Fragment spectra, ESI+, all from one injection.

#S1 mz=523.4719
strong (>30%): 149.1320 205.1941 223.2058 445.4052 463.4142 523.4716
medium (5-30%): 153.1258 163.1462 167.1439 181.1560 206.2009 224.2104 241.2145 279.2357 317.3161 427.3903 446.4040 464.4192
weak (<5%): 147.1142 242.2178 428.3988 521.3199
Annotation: Ion formula C33H63O4+; adduct and structure open. Retention time: 481 s.

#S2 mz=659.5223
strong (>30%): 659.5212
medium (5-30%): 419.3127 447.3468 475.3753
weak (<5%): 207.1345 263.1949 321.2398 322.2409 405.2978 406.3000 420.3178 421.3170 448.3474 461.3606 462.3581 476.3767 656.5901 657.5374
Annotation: Best ion formula, uncertain: C39H72NaO6+. This scan alone may not settle the call. (p = 0.80). Retention time: 490 s.

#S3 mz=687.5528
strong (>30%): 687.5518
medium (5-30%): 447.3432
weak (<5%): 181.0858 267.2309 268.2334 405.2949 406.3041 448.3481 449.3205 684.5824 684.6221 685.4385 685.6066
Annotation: Best ion formula, uncertain: C41H76NaO6+. This scan alone may not settle the call. (p = 0.71). Retention time: 490 s.

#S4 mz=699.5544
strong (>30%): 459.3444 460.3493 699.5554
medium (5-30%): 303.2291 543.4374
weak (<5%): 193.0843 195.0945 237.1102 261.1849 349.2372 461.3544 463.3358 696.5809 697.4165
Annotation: Best ion formula, uncertain: C42H76NaO6+. Retention time: 493 s.

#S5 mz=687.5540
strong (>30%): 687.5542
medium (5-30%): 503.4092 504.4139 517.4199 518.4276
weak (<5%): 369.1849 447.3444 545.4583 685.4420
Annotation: Best ion formula, uncertain: C41H76NaO6+. This scan alone may not settle the call. (p = 0.71). Retention time: 497 s.

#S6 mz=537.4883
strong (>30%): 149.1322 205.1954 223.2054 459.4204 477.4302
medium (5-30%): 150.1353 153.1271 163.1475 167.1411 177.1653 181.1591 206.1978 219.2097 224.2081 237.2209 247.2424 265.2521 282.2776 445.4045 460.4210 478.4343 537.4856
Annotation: Ion formula C34H65O4+; adduct and structure open. Retention time: 499 s.

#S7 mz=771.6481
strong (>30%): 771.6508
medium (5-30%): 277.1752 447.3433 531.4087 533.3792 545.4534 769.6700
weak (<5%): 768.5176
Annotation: Best ion formula, uncertain: C49H87O6+. This scan alone may not settle the call. Retention time: 503 s.

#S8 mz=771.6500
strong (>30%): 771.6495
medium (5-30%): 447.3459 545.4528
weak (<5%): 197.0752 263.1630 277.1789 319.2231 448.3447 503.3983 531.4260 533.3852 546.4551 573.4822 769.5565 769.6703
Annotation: Ion C49H87O6+, likely [M+H]+ of C49H86O6; structure open. Retention time: 507 s.

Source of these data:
Instrument: maXis
Study design: Synthetic mixtures of acyl esters were made by esterification with fatty acids of different chain lengths and analysed by LC-MS/MS to create reference MS/MS spectra. These spectra support reverse metabolomics searches of public data. No biological comparison is designed.
Preparation in this study: Chemically synthesized acyl ester mixtures; LC-MS/MS on Bruker maXis HD Q-ToF, Kinetex polar C18 column, water/acetonitrile with 0.1% formic acid gradient, positive mode.
This injection: material: synthetic acyl ester mixture with fatty acid C15:1; method: LC-MS/MS, maXis Q-ToF, positive mode; run type: standard
Data set: Synthetic mixtures of acyl esters
